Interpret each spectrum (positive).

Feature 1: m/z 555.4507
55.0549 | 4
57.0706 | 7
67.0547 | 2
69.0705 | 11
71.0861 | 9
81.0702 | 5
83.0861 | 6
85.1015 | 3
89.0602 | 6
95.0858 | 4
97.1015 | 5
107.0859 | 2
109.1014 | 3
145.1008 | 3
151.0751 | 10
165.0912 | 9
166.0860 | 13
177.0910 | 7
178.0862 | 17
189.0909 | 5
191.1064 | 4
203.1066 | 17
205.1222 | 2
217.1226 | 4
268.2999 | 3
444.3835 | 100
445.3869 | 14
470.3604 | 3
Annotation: Low-mass fragments fit 97.1015 C7H13+, 89.0602 C4H9O2+, 83.0861 C6H11+, 81.0702 C6H9+, 71.0861 C5H11+, 69.0705 C5H9+, 57.0706 C4H9+. Formula: undetermined. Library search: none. Retention 531 s.

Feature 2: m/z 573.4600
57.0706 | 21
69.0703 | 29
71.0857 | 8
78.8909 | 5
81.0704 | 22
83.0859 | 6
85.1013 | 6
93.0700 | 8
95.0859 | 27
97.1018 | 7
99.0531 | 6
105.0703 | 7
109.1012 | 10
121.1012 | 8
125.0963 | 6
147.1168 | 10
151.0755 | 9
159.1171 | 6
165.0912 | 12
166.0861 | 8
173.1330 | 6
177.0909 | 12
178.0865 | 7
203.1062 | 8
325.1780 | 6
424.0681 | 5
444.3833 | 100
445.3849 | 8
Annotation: Low-mass fragments fit 173.1330 C13H17+, 159.1171 C12H15+, 147.1168 C11H15+, 125.0963 C8H13O+, 109.1012 C8H13+, 105.0703 C8H9+, 97.1018 C7H13+, 95.0859 C7H11+, 93.0700 C7H9+, 85.1013 C6H13+, 83.0859 C6H11+, 81.0704 C6H9+, 71.0857 C5H11+, 69.0703 C5H9+, 57.0706 C4H9+. Formula: undetermined. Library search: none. Retention 531 s.

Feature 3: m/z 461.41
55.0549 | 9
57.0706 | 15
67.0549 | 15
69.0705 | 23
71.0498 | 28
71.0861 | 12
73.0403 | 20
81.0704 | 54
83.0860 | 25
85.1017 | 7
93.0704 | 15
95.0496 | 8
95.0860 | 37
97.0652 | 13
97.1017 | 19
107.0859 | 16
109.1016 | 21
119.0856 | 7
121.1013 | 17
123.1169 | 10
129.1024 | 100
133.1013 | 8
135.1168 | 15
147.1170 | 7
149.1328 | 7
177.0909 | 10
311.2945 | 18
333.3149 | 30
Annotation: Low-mass fragments fit 149.1328 C11H17+, 147.1170 C11H15+, 129.1024 C6H13N2O+, 123.1169 C9H15+, 119.0856 C9H11+, 109.1016 C8H13+, 107.0859 C8H11+, 97.1017 C7H13+, 97.0652 C6H9O+, 95.0860 C7H11+, 95.0496 C6H7O+, 93.0704 C7H9+, 85.1017 C6H13+, 83.0860 C6H11+, 81.0704 C6H9+, 73.0403 C2H5N2O+, 71.0861 C5H11+, 71.0498 C4H7O+, 69.0705 C5H9+, 67.0549 C5H7+, 57.0706 C4H9+, 55.0549 C4H7+. Formula: undetermined. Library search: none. Retention 534 s.

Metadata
Source: Euphorbiaceae
Mass spectrometer: Q-Exactive Plus
Study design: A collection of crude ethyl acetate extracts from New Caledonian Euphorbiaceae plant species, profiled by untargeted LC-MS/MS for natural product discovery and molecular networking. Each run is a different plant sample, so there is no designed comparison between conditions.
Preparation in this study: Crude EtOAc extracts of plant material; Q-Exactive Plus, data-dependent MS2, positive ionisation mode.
Material: plant crude extract
Setting: New Caledonia
Extract: ethyl acetate
Method: Q-Exactive Plus, ddMS2, positive mode
Study: New Caledonian Euphorbiaceae part1
Tags: euphorbiaceae, new-caledonia
Accession: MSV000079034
